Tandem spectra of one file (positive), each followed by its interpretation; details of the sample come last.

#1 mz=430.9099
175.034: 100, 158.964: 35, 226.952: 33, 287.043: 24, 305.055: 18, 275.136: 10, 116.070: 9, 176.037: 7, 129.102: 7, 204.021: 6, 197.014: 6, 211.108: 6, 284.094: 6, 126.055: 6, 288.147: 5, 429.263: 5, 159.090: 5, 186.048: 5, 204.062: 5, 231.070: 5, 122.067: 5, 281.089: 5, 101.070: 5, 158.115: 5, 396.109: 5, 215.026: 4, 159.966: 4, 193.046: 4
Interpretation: Reads as inorganic or metal-containing ion. This scan alone may not settle the call. Retention 93 s.

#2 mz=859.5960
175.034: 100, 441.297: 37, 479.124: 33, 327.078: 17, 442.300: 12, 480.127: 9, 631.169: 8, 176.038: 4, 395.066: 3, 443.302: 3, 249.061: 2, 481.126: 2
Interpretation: Composition C52H84NaO8+; not identified further. This scan alone may not settle the call. Retention 94 s.
Annotated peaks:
- 175.034: C8H8NaO3+
Possible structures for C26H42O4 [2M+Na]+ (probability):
- Diisononyl phthalate, CC(C)CCCCCCOC(=O)c1ccccc1C(=O)OCCCCCCC(C)C: 0.29
- Dinonyl phthalate, CCCCCCCCCOC(=O)c1ccccc1C(=O)OCCCCCCCCC: 0.05
- bis(2-ethylheptyl) benzene-1,2-dicarboxylate, CCCCCC(CC)COC(=O)c1ccccc1C(=O)OCC(CC)CCCCC: 0.04
- bis(2,6-dimethylheptyl) benzene-1,2-dicarboxylate, CC(C)CCCC(C)COC(=O)c1ccccc1C(=O)OCC(C)CCCC(C)C: 0.04
- Di(2,6-dimethyl-4-heptyl) phthalate, CC(C)CC(CC(C)C)OC(=O)c1ccccc1C(=O)OC(CC(C)C)CC(C)C: 0.03
- not listed: 0.55

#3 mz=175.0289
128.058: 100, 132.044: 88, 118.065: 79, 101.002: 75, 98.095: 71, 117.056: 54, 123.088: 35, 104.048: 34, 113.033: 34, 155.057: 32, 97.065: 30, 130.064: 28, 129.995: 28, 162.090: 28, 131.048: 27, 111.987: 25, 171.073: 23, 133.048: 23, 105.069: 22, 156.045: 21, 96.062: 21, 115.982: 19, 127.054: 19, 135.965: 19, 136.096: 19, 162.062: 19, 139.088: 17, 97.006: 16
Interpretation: No confident match or formula. Retention 96 s.

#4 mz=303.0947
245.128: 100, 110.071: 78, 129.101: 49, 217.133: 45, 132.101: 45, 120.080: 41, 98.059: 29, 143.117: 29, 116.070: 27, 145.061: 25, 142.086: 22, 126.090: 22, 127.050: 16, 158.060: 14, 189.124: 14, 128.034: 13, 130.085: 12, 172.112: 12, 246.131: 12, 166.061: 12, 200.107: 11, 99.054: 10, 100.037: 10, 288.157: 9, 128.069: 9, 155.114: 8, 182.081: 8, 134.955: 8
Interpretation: Small ions: 116.070 C5H10NO2+. Retention 99 s.

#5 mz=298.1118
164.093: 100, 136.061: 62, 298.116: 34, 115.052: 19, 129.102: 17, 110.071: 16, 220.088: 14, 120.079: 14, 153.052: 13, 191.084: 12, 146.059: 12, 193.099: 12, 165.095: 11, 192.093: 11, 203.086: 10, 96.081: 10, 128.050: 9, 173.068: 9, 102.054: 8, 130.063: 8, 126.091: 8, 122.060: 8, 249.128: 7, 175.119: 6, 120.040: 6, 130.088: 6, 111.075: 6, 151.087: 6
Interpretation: Ion formula probably C11H16N5O5+. This scan alone may not settle the call. Retention 104 s.
Annotated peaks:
- 96.081: C6H10N+
- 102.054: C4H8NO2+ loss of C7H8N4O3
- 110.071: C5H8N3+ loss of C6H8N2O5
- 120.079: C8H10N+ loss of C3H6N4O5
- 122.060: C7H8NO+ loss of C4H8N4O4
- 126.091: C7H12NO+ loss of C4H4N4O4
- 128.050: C9H6N+ loss of C2H10N4O5
- 130.063: C9H8N+ loss of C2H8N4O5
- 136.061: C5H6N5+ loss of C6H10O5
- 146.059: C9H8NO+ loss of C2H8N4O4
- 151.087: C8H11N2O+ loss of C3H5N3O4
- 298.116: C11H16N5O5+ precursor

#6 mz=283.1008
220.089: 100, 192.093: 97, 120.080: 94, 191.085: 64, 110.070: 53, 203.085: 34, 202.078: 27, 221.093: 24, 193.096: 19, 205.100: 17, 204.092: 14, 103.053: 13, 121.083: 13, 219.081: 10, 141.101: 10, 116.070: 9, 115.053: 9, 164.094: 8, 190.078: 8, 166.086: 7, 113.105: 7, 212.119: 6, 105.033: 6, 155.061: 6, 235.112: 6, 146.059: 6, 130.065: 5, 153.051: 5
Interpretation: Composition C14H16N2NaO3+; not identified further. Another ion of the same compound would help confirm this. Some main peaks are unassigned, so the spectrum may be mixed. Retention 109 s.

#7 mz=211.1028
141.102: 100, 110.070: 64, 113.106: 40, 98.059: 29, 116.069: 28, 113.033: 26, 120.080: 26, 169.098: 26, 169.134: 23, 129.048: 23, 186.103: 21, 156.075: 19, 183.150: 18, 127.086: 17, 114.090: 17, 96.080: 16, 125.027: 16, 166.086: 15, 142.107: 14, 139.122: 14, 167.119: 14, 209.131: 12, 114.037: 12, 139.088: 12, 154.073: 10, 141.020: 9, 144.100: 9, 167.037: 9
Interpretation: Small ions: 116.069 C5H10NO2+, 113.106 C6H13N2+. Retention 109 s.

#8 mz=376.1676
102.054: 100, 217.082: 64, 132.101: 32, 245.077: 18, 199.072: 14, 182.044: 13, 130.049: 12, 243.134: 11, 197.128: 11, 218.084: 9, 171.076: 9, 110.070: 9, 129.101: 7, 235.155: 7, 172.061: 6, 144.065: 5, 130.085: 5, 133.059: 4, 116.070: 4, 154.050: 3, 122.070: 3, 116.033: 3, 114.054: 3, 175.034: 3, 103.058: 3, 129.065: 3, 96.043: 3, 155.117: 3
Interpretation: C15H26N3O8+; most likely C15H25N3O8 as [M+H]+. No structure assigned. Likely class: Polypeptides. Retention 111 s.
Annotated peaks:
- 102.054: C4H8NO2+
- 110.070: C5H8N3+
- 116.070: C5H10NO2+
- 130.049: C5H8NO3+
- 130.085: C6H12NO2+
- 132.101: C6H14NO2+
- 133.059: C4H9N2O3+
- 144.065: C6H10NO3+
- 171.076: C7H11N2O3+
- 172.061: C7H10NO4+
- 182.044: C8H8NO4+ loss of C7H18N2O4
- 197.128: C10H17N2O2+ loss of C5H9NO6
- 217.082: C8H13N2O5+ loss of C7H13NO3
- 243.134: C11H19N2O4+ loss of C4H7NO4
Possible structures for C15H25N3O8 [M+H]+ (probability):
- Asp-Glu-Ile, CCC(C)C(NC(=O)C(CCC(=O)O)NC(=O)C(N)CC(=O)O)C(=O)O: 0.07
- Asp-Glu-Leu, CC(C)CC(NC(=O)C(CCC(=O)O)NC(=O)C(N)CC(=O)O)C(=O)O: 0.06
- not listed: 0.87

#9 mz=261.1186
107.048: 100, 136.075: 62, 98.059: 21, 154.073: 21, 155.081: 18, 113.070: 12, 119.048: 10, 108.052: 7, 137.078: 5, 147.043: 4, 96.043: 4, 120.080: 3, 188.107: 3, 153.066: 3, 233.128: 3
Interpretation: Likely cyclo(tyrosyl-prolyl), O=C1NC(Cc2ccc(O)cc2)C(=O)N2CCCC12 or a close isomer (C14H16N2O3, [M+H]+). Likely class: Carboxylic acids and derivatives. Retention 113 s.
Annotated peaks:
- 96.043: C5H6NO+ loss of C9H11NO2
- 98.059: C5H8NO+ loss of C9H9NO2
- 107.048: C7H7O+ loss of C7H10N2O2
- 113.070: C5H9N2O+ loss of C9H8O2
- 119.048: C8H7O+ loss of C6H10N2O2
- 136.075: C8H10NO+ loss of C6H7NO2
- 147.043: C9H7O2+ loss of C5H10N2O
- 155.081: C7H11N2O2+ loss of C7H6O
Possible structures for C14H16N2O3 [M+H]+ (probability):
- cyclo(tyrosyl-prolyl), O=C1NC(Cc2ccc(O)cc2)C(=O)N2CCCC12: 0.87
- O=C1NC2CCCN(C2=O)C1Cc1ccc(O)cc1: 0.04
- not listed: 0.09

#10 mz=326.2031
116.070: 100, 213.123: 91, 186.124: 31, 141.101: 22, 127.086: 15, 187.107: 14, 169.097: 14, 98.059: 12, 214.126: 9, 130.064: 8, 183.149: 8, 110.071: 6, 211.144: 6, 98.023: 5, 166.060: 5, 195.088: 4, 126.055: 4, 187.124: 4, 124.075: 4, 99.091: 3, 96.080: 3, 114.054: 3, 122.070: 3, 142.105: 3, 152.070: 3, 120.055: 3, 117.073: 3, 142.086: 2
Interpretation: Tentatively Ile-Pro-Pro, CCC(C)C(N)C(=O)N1CCCC1C(=O)N1CCCC1C(=O)O or a related isomer (C16H27N3O4, [M+H]+). Likely class: Polypeptides. Retention 115 s.
Annotated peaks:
- 98.023: C4H4NO2+
- 98.059: C5H8NO+
- 110.071: C5H8N3+
- 116.070: C5H10NO2+
- 126.055: C6H8NO2+
- 127.086: C6H11N2O+ loss of C10H17NO3
- 130.064: C9H8N+ loss of C7H20N2O4
- 141.101: C7H13N2O+ loss of C9H15NO3
- 166.060: C7H8N3O2+ loss of C9H20O2
- 169.097: C8H13N2O2+ loss of C8H15NO2
- 183.149: C10H19N2O+ loss of C6H9NO3
- 186.124: C8H16N3O2+ loss of C8H12O2
- 187.107: C8H15N2O3+ loss of C8H13NO
- 211.144: C11H19N2O2+ loss of C5H9NO2
- 213.123: C10H17N2O3+ loss of C6H11NO
Possible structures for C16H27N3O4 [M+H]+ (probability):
- Ile-Pro-Pro, CCC(C)C(N)C(=O)N1CCCC1C(=O)N1CCCC1C(=O)O: 0.38
- Leu-Pro-Pro, CC(C)CC(N)C(=O)N1CCCC1C(=O)N1CCCC1C(=O)O: 0.30
- not listed: 0.32

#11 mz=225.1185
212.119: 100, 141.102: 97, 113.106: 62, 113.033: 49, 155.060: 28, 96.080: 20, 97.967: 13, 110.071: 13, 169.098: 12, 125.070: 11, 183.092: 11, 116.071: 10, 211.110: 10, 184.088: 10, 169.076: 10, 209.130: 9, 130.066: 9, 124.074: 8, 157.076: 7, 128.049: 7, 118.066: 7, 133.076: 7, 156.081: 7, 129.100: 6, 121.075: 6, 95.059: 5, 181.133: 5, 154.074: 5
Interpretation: Small ions: 116.071 C5H10NO2+, 113.106 C6H13N2+. Retention 117 s.

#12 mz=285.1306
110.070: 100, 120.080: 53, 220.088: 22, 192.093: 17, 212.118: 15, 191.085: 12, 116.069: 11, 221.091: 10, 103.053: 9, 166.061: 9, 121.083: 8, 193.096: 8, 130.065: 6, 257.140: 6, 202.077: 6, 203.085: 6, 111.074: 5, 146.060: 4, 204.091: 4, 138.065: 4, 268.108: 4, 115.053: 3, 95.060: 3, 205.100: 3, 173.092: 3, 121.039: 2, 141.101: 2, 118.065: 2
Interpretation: Reads as calcium adduct ion (CaC12H25N2OS+). Retention 120 s.

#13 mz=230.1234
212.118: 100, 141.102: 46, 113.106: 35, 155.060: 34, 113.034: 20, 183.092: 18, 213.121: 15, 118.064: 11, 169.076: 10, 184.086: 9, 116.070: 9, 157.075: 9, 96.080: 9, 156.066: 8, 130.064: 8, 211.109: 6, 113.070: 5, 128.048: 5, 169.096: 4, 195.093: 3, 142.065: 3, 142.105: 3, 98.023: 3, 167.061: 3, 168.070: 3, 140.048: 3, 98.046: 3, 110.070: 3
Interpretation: Small ions: 113.106 C6H13N2+. Retention 124 s.

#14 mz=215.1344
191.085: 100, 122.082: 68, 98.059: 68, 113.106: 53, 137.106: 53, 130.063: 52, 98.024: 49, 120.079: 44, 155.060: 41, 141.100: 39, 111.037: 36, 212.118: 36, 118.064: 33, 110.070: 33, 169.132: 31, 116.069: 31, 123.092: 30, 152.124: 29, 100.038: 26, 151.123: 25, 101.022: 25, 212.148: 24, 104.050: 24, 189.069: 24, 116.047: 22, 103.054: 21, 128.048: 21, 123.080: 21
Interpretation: Small ions: 123.092 C7H11N2+. Retention 125 s.

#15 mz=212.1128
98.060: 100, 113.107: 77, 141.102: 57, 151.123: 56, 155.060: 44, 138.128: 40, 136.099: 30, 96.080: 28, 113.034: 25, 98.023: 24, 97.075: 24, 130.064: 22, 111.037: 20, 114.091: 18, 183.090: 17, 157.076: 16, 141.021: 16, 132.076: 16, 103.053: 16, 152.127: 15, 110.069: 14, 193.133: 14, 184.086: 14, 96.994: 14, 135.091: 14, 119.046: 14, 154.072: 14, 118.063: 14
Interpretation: Small ions: 138.128 C9H16N+, 113.107 C6H13N2+. Retention 127 s.

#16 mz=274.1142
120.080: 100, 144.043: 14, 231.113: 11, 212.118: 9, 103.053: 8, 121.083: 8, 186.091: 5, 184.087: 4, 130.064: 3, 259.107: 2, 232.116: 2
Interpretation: Tentative formulas, best first: C14H16N3O3+ (87% of fragment height). Retention 127 s.

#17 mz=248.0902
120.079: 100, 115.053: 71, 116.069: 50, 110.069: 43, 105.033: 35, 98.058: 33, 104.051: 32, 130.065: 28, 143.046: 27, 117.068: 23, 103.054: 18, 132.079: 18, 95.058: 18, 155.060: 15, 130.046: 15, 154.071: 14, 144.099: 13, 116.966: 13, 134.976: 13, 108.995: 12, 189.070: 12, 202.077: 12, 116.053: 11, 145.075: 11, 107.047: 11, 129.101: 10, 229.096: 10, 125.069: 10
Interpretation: Ion formula probably C13H14NO4+. Retention 129 s.
Annotated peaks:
- 98.058: C5H8NO+ loss of C8H6O3
- 103.054: C8H7+ loss of C5H7NO4
- 105.033: C7H5O+ loss of C6H9NO3
- 115.053: C9H7+ loss of C4H7NO4
- 116.069: C5H10NO2+ loss of C8H4O2
- 117.068: C9H9+ loss of C4H5NO4
- 120.079: C8H10N+ loss of C5H4O4
- 130.065: C9H8N+ loss of C4H6O4
- 132.079: C9H10N+ loss of C4H4O4
Possible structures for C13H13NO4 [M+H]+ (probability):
- CC(=O)ON1C(=O)COC2Cc3ccccc3C21: 0.14
- not listed: 0.86

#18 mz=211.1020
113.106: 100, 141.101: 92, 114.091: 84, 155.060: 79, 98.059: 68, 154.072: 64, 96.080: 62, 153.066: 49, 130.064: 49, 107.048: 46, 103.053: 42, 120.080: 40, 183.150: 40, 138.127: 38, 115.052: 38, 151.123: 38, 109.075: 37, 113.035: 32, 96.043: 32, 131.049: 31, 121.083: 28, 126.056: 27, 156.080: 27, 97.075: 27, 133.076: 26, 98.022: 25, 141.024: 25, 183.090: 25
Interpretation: Small ions: 151.123 C9H15N2+, 113.106 C6H13N2+. Retention 130 s.

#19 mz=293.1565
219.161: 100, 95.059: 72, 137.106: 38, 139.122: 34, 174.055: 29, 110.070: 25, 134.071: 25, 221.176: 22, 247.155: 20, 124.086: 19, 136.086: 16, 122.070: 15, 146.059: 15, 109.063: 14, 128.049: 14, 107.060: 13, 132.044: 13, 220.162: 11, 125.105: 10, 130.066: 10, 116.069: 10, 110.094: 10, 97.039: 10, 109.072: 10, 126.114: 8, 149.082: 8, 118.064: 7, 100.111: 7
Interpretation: Small ions: 116.069 C5H10NO2+, 100.111 C6H14N+. Retention 131 s.

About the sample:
Species: Photorhabdus or Xenorhabdus
Acquired on: impact
Preparation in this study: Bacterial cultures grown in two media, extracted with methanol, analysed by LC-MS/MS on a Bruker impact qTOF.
Material: bacterial culture extract
Extract: methanol
Method: Bruker impact qTOF LC-MS/MS
Title: PhotoXeno Thai screen
Keywords: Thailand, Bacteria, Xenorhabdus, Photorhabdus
